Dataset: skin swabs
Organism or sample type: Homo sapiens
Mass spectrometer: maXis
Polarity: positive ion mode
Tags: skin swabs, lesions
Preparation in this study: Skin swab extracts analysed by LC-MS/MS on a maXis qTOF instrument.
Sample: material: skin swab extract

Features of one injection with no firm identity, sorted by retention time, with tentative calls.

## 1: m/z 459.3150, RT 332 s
459.3097/16.5 = C28H43O5+ precursor,443.3045/6.1,442.3029/37.3,441.3004/100.0 = C28H41O4+ loss of H2O,439.2849/5.6,423.2862/7.4 = C28H39O3+ loss of 2 H2O
397.3062/8.3 = C27H41O2+ loss of CH2O3,397.2784/5.1,396.2963/10.2,395.2937/28.5 = C27H39O2+ loss of CH2O2 + H2O,377.2845/11.3 = C27H37O+ loss of CH6O4,285.1839/7.9 = C19H25O2+
247.1702/6.5 = C16H23O2+,225.1658/4.2 = C17H21+,201.1649/5.7 = C15H21+,189.1668/6.5,187.1483/28.2 = C14H19+,109.1037/6.2
Result: Ion C28H43O5+, likely [M+H]+ of C28H42O5; structure open. (p = 0.75)

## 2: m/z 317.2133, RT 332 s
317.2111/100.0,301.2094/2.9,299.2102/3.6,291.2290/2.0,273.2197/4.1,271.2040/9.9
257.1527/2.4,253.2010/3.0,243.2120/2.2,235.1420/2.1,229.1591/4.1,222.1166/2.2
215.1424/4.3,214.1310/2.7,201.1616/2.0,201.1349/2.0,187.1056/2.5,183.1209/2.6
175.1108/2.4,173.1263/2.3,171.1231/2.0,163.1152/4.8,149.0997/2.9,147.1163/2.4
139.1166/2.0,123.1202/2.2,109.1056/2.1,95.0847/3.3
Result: Ion formula probably C20H29O3+.

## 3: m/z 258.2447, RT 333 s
258.2444/100.0 = C15H32NO2+ precursor,243.1196/9.6,240.2310/30.5 = C15H30NO+ loss of H2O,239.1602/9.2,232.8403/2.4,227.1078/7.0
222.1984/7.6,203.1807/4.7,197.1202/7.7,123.1151/2.2 = C9H15+,121.1023/12.3 = C9H13+,117.1262/10.8 = C7H17O+
76.0742/23.3 = C3H10NO+
Result: Ion formula probably C15H32NO2+. (p = 0.64).
Structure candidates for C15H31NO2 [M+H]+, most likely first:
- Lauric isopropanolamide, CCCCCCCCCCCC(=O)NCC(C)O, p=38%
- N-(3-hydroxypropyl)dodecanamide, CCCCCCCCCCCC(=O)NCCCO, p=4%
- none of these, p=58%

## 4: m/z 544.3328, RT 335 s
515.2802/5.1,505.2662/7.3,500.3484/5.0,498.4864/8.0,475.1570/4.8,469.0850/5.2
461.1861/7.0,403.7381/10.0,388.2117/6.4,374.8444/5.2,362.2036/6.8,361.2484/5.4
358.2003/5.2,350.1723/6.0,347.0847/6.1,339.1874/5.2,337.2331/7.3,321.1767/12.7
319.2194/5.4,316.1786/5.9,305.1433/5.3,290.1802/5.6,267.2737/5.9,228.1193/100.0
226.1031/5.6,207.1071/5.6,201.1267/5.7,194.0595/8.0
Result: Ion formula probably C28H51NO7P+. This scan alone may not settle the call. Much of the strong signal is not assigned to this ion.

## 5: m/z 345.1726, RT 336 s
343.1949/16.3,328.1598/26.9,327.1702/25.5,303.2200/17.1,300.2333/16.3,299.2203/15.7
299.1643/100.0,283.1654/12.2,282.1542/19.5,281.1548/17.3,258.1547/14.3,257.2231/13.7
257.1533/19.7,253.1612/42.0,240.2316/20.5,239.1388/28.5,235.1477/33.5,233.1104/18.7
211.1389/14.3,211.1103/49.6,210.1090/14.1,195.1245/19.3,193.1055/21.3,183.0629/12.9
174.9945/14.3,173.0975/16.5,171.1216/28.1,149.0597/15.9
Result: Ion formula probably C20H25O5+.

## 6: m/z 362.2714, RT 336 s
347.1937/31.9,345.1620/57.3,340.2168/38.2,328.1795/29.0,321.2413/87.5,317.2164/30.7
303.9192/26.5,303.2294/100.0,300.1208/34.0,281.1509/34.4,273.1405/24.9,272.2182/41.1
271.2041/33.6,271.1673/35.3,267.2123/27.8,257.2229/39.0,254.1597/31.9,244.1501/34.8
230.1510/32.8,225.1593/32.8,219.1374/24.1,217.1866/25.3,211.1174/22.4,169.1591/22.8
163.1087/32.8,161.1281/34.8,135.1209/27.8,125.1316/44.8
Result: Precursor loses C2H7N to 317.2164. Small ions: 125.1316 C9H17+.

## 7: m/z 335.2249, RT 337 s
335.2215/100.0 = C20H31O4+ precursor,318.2141/13.5,317.2141/38.2 = C20H29O3+ loss of H2O,315.1982/6.4,300.2148/5.4,299.2008/19.0 = C20H27O2+ loss of 2 H2O
290.2188/5.3,289.2202/18.4,272.2092/14.5,271.2068/35.6 = C19H27O+ loss of CH2O2 + H2O,260.1754/7.9,259.1701/21.1 = C17H23O2+ loss of C3H8O2
247.1676/11.2 = C16H23O2+ loss of C4H8O2,243.2160/14.8,235.1359/6.1,233.1216/7.1,223.1553/5.1,213.1607/11.8
203.1037/8.2,202.1675/5.0,201.1632/14.1 = C15H21+,189.1314/5.4,187.1113/8.5 = C13H15O+,175.1482/5.9 = C13H19+
175.1078/5.9,173.1349/5.1,167.1080/8.6 = C10H15O2+,159.1177/9.7 = C12H15+
Result: Ion C20H31O4+, likely [M+H]+ of C20H30O4; structure open. This scan alone may not settle the call. (p = 0.78).
Structure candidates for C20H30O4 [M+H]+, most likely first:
- Agathic acid, C=C1CCC2C(C)(C(=O)O)CCCC2(C)C1CCC(C)=CC(=O)O, p=7%
- CC1(C(=O)O)CCCC2(C)C3CCC4CC3(CCC12)CC4C(=O)O, p=6%
- none of these, p=87%

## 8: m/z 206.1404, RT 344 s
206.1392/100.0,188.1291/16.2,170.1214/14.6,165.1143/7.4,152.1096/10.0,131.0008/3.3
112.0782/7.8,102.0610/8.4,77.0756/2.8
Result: The ion is C9H20NO4+. This scan alone may not settle the call.

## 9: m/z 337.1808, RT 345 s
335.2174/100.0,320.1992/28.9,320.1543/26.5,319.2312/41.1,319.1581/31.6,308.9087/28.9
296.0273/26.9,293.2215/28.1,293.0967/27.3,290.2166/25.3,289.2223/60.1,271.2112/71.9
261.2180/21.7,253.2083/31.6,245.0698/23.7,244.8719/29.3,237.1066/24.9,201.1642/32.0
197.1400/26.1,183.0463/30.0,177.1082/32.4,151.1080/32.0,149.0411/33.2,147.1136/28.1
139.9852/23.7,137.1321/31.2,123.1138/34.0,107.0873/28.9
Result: The ion is C20H26NaO3+. Another ion of the same compound would help confirm this. Much of the strong signal is not assigned to this ion.

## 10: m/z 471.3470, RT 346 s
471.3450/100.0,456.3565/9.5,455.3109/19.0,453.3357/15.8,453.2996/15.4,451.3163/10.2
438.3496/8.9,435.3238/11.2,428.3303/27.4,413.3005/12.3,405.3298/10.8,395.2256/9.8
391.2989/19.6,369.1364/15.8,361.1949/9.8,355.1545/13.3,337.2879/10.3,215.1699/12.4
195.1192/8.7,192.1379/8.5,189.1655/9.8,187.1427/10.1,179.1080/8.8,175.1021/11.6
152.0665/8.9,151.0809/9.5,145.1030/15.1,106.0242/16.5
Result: Ion formula probably C30H47O4+.

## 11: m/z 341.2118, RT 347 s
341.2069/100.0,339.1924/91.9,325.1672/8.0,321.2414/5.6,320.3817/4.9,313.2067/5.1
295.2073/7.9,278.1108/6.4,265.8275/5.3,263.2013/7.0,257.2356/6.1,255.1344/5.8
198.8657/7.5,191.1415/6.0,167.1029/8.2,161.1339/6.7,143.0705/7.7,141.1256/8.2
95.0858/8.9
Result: The ion is C20H30NaO3+. Another ion of the same compound would help confirm this.

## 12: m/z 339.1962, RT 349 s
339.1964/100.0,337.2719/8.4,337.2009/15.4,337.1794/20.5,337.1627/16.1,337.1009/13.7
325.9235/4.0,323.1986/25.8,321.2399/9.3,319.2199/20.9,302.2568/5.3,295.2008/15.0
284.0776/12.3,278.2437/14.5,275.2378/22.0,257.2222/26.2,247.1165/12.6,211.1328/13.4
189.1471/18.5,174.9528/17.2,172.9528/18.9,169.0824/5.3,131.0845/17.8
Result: The ion is C20H28NaO3+. Another ion of the same compound would help confirm this.

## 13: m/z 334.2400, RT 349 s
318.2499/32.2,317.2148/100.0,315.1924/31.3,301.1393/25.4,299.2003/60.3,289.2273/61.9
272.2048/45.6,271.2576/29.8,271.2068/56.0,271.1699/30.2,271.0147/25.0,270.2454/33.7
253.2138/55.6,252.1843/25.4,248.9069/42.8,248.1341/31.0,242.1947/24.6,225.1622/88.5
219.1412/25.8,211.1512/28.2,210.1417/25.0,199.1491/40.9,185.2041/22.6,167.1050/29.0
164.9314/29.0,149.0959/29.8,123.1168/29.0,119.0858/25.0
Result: Ion formula probably C20H32NO3+. This scan alone may not settle the call.

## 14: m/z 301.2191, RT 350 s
301.2152/100.0 = C20H29O2+ precursor,299.2623/7.4,299.2007/19.1,283.2045/8.3 = C20H27O+ loss of H2O,257.2255/14.4 = C19H29+ loss of CO2,256.2126/10.9
255.2116/47.5 = C19H27+ loss of CH2O2,255.1654/6.1,242.0859/6.1,239.1456/9.0 = C17H19O+ loss of C3H10O,227.1761/11.3,219.2042/5.4
217.1562/6.6 = C15H21O+ loss of C5H8O,205.1208/6.3 = C13H17O2+ loss of C7H12,193.1275/17.9,179.1059/21.9 = C11H15O2+,174.1397/5.9,173.1355/13.6
171.1148/9.8 = C13H15+,159.1178/11.8 = C12H15+,147.1111/8.9,135.1172/7.2 = C10H15+,133.1040/7.1,130.9291/9.2
123.1205/7.6,109.1001/5.8 = C8H13+,107.0850/6.1 = C8H11+,105.0699/8.8 = C8H9+
Result: The ion is C20H29O2+. This scan alone may not settle the call. (p = 0.92)

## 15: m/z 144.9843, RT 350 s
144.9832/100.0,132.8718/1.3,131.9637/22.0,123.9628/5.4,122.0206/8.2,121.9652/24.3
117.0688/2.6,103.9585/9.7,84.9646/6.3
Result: Probably not a sample metabolite as such: chromium adduct ion, CrC2H7NO3+. This scan alone may not settle the call. (p = 0.79)

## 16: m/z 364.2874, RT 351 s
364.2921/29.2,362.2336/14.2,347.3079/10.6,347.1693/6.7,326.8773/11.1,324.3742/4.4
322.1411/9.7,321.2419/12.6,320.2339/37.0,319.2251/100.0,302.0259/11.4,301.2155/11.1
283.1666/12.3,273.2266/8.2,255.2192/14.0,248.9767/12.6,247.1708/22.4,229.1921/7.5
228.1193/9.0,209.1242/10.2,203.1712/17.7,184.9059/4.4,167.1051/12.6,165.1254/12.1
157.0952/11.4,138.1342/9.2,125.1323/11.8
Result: Small ions: 125.1323 C9H17+. Formula candidates: C22H38NO3+ 0.22.

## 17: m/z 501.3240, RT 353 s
501.3193/100.0 = C30H45O6+ precursor,499.3909/11.5,499.3018/8.0,484.3112/8.2,483.3696/8.2,483.3094/12.1 = C30H43O5+ loss of H2O
456.3249/14.5,455.3195/28.9 = C29H43O4+ loss of CH2O2,441.3012/8.0 = C28H41O4+ loss of C2H4O2,438.3121/12.6,437.3068/13.6 = C29H41O3+ loss of CH2O2 + H2O,419.2969/17.0 = C29H39O2+ loss of CH6O4
413.3014/25.4 = C27H41O3+ loss of C3H4O3,410.3114/31.7,409.3121/43.6 = C28H41O2+ loss of C2H4O4,395.3011/13.4,391.3020/8.2,378.2850/13.2
377.2802/10.8 = C27H37O+,367.2931/8.4,243.8033/8.1,235.1702/29.5 = C15H23O2+,213.1643/8.9 = C16H21+,189.1649/17.3 = C14H21+
187.1467/60.1 = C14H19+,185.1363/9.4,161.1270/8.2,155.0830/9.7
Result: Ion formula probably C30H45O6+. (p = 0.60)

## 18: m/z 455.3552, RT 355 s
455.3508/28.0 = C30H47O3+ precursor,439.3223/19.2 = C29H43O3+ loss of CH4,438.3535/50.2,437.3452/100.0 = C30H45O2+ loss of H2O,410.3636/18.0,409.3481/22.5 = C29H45O+ loss of CH2O2
391.3121/19.9,390.2108/16.8,373.1618/20.4,359.2603/17.5 = C23H35O3+ loss of C7H12,334.0984/17.4,247.1722/16.7
245.1972/28.0,235.1649/22.5,221.1911/44.8 = C15H25O+,221.1541/22.2 = C14H21O2+,207.1848/24.7,203.2116/17.4
203.1814/23.0 = C15H23+,190.1672/16.1,189.1655/27.0 = C14H21+,185.1178/16.7 = C10H17O3+,175.1467/15.6 = C13H19+,161.1301/23.5
159.1157/21.8 = C12H15+,154.0787/21.7,123.1218/25.1,111.0809/63.0 = C7H11O+
Result: Ion formula probably C30H47O3+. (p = 0.78)

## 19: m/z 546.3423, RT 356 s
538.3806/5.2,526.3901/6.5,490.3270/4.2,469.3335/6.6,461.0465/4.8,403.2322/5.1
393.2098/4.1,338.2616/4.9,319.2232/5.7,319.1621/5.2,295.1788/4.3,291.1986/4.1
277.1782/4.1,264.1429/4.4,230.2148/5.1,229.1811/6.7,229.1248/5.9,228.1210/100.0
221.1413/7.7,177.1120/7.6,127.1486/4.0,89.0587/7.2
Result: Small ions: 89.0587 C4H9O2+. Formula candidates: C31H48NO7+ 0.31.
